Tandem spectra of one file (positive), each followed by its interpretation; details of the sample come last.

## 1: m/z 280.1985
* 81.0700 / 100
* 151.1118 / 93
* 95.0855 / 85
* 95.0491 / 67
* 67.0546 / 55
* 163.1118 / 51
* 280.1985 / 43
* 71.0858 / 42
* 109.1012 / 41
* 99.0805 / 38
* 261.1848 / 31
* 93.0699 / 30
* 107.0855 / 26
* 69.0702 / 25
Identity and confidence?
Tentative composition C17H27O3+. The selected precursor is its M+1 isotope peak. Elutes at 5.0 min.

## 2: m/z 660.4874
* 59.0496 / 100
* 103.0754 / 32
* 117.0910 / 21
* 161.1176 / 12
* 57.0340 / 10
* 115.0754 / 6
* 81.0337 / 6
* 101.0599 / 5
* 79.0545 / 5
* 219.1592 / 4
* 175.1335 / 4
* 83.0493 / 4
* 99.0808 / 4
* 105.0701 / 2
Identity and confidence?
Ion C32H70NO12+, likely [M+NH4]+ of C32H66O12; structure open. Class: Organooxygen compounds. Elutes at 5.2 min.
Peaks: 57.0340 C3H5O+; 59.0496 C3H7O+; 79.0545 C6H7+; 81.0337 C5H5O+; 101.0599 C5H9O2+; 103.0754 C5H11O2+; 115.0754 C6H11O2+; 117.0910 C6H13O2+; 161.1176 C8H17O3+; 219.1592 C11H23O4+

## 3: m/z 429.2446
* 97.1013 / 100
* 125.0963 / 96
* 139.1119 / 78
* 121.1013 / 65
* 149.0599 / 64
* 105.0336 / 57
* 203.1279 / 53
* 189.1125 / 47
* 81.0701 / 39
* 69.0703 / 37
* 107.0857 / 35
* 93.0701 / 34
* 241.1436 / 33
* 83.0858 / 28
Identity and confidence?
Tentative composition C20H38NaO8+. This ion alone may not settle the call. Elutes at 5.8 min.
Peaks: 69.0703 C5H9+; 81.0701 C6H9+; 83.0858 C6H11+; 93.0701 C7H9+; 97.1013 C7H13+; 105.0336 C7H5O+; 107.0857 C8H11+; 121.1013 C9H13+; 125.0963 C8H13O+; 139.1119 C9H15O+; 149.0599 C9H9O2+; 189.1125 C9H17O4+; 203.1279 C10H19O4+; 241.1436 C13H21O4+

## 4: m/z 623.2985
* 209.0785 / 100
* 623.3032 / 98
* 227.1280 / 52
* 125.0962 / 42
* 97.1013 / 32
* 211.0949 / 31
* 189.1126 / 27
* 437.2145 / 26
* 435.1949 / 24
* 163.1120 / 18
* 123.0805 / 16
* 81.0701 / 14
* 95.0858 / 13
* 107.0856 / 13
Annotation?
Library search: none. No formula scored well. Fragments with one fitting formula: 163.1120 C11H15O+, 125.0962 C8H13O+, 123.0805 C8H11O+, 107.0856 C8H11+, 97.1013 C7H13+, 95.0858 C7H11+, 81.0701 C6H9+. Elutes at 5.4 min.

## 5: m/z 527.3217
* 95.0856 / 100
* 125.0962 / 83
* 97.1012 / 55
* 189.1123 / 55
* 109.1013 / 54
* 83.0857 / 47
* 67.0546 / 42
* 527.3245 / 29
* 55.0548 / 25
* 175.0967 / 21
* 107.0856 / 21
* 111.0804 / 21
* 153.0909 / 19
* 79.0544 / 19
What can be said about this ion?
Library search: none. Candidate ion formulas, none certain: C28H47O9+, score 0.79. Under C28H47O9+: assigned ions: 189.1123 C9H17O4+, 175.0967 C8H15O4+, 153.0909 C9H13O2+, 125.0962 C8H13O+, 111.0804 C7H11O+, 109.1013 C8H13+, 107.0856 C8H11+, 97.1012 C7H13+, 95.0856 C7H11+, 83.0857 C6H11+, 79.0544 C6H7+, 67.0546 C5H7+, 55.0548 C4H7+. Elutes at 5.7 min.

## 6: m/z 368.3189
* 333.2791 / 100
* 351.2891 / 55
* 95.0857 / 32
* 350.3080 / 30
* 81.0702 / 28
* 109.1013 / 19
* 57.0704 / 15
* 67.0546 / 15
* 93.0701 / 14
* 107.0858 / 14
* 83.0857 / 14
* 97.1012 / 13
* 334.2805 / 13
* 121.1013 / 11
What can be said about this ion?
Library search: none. No formula scored well. Precursor loses H2O to 350.3080. Fragments with one fitting formula: 121.1013 C9H13+, 109.1013 C8H13+, 107.0858 C8H11+, 97.1012 C7H13+, 95.0857 C7H11+, 93.0701 C7H9+, 83.0857 C6H11+, 81.0702 C6H9+, 67.0546 C5H7+, 57.0704 C4H9+. Elutes at 6.2 min.

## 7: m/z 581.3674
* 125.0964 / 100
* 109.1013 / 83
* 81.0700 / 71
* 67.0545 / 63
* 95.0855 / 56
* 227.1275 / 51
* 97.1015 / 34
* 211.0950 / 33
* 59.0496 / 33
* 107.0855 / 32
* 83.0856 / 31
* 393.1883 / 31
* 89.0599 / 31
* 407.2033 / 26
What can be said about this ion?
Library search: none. Candidate ion formulas, none certain: C30H54NaO9+, score 0.09. Fragments with one fitting formula: 125.0964 C8H13O+, 109.1013 C8H13+, 107.0855 C8H11+, 97.1015 C7H13+, 95.0855 C7H11+, 89.0599 C4H9O2+, 83.0856 C6H11+, 81.0700 C6H9+, 67.0545 C5H7+, 59.0496 C3H7O+. Elutes at 5.5 min.

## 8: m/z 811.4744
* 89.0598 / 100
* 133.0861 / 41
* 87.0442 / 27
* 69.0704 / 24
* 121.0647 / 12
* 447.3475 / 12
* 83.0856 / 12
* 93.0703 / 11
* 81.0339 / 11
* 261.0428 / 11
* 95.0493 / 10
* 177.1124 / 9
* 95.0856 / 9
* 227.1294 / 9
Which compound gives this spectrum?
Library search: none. No formula scored well. Fragments with one fitting formula: 133.0861 C6H13O3+, 121.0647 C8H9O+, 95.0856 C7H11+, 95.0493 C6H7O+, 93.0703 C7H9+, 89.0598 C4H9O2+, 87.0442 C4H7O2+, 83.0856 C6H11+, 81.0339 C5H5O+, 69.0704 C5H9+. Elutes at 6.4 min.

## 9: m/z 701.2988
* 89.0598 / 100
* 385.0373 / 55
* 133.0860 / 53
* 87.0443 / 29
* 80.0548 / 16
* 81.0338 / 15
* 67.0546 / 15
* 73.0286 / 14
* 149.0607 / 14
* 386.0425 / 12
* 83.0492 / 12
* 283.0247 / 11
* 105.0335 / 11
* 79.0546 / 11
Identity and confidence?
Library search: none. No formula scored well. Fragments with one fitting formula: 133.0860 C6H13O3+, 89.0598 C4H9O2+, 87.0443 C4H7O2+, 83.0492 C5H7O+, 81.0338 C5H5O+, 79.0546 C6H7+, 73.0286 C3H5O2+, 67.0546 C5H7+. Elutes at 6.0 min.

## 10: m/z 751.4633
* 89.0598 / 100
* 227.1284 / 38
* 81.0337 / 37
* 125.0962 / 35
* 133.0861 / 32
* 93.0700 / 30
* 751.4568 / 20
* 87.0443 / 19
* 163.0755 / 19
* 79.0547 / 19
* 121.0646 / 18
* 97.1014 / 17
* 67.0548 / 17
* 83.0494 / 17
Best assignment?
Tentative composition C41H67O12+. Elutes at 6.4 min.
Peaks: 67.0548 C5H7+; 79.0547 C6H7+; 81.0337 C5H5O+; 83.0494 C5H7O+; 87.0443 C4H7O2+; 93.0700 C7H9+; 97.1014 C7H13+; 121.0646 C8H9O+; 125.0962 C8H13O+; 163.0755 C10H11O2+; 227.1284 C12H19O4+; 751.4568 C41H67O12+ precursor

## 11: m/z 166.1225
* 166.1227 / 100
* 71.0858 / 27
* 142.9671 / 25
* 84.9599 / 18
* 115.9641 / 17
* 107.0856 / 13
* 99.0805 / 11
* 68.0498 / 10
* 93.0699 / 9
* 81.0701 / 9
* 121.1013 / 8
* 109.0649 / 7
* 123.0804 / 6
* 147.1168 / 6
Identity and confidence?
Tentative composition C10H16NO+. Elutes at 5.1 min.
Peaks: 68.0498 C4H6N+ (loss of C6H10O); 71.0858 C5H11+ (loss of C5H5NO); 81.0701 C6H9+ (loss of C4H7NO); 93.0699 C7H9+ (loss of C3H7NO); 99.0805 C6H11O+ (loss of C4H5N); 107.0856 C8H11+ (loss of C2H5NO); 109.0649 C7H9O+ (loss of C3H7N); 121.1013 C9H13+ (loss of CH3NO); 123.0804 C8H11O+ (loss of C2H5N); 166.1227 C10H16NO+ precursor

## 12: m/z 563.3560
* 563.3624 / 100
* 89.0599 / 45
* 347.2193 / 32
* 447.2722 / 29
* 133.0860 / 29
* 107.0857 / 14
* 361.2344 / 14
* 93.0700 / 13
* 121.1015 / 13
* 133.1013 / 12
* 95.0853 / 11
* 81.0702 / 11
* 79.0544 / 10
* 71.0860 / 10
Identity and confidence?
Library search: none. Candidate ion formulas, none certain: C30H52NaO8+, score 0.14. Fragments with one fitting formula: 133.1013 C10H13+, 133.0860 C6H13O3+, 121.1015 C9H13+, 107.0857 C8H11+, 95.0853 C7H11+, 93.0700 C7H9+, 89.0599 C4H9O2+, 81.0702 C6H9+, 79.0544 C6H7+, 71.0860 C5H11+. Elutes at 6.1 min.

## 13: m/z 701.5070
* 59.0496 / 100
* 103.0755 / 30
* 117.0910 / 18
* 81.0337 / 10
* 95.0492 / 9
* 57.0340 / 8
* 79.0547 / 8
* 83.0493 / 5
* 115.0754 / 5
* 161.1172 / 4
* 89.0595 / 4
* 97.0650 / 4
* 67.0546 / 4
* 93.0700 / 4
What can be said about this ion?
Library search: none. No formula scored well. Fragments with one fitting formula: 117.0910 C6H13O2+, 115.0754 C6H11O2+, 103.0755 C5H11O2+, 95.0492 C6H7O+, 83.0493 C5H7O+, 81.0337 C5H5O+, 79.0547 C6H7+, 59.0496 C3H7O+, 57.0340 C3H5O+. Elutes at 5.6 min.

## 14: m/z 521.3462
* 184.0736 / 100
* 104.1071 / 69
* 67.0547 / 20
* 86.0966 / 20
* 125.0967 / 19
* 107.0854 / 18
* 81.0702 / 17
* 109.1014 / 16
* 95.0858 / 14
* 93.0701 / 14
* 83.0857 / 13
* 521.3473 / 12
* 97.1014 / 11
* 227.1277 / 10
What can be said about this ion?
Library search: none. No formula scored well. Fragments with one fitting formula: 125.0967 C8H13O+, 109.1014 C8H13+, 107.0854 C8H11+, 104.1071 C5H14NO+, 97.1014 C7H13+, 95.0858 C7H11+, 93.0701 C7H9+, 86.0966 C5H12N+, 83.0857 C6H11+, 81.0702 C6H9+, 67.0547 C5H7+. Elutes at 6.2 min.

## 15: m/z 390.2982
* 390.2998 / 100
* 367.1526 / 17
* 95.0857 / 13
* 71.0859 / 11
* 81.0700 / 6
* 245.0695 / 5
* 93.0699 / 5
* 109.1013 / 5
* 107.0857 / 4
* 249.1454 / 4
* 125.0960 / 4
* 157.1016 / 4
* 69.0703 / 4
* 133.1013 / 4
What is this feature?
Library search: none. No formula scored well. Fragments with one fitting formula: 157.1016 C12H13+, 133.1013 C10H13+, 125.0960 C8H13O+, 109.1013 C8H13+, 107.0857 C8H11+, 95.0857 C7H11+, 93.0699 C7H9+, 81.0700 C6H9+, 71.0859 C5H11+, 69.0703 C5H9+. Elutes at 6.3 min.

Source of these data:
MS platform: Q Exactive
Method: C18 RP-UHPLC Q Exactive positive
Run type: blank
Study: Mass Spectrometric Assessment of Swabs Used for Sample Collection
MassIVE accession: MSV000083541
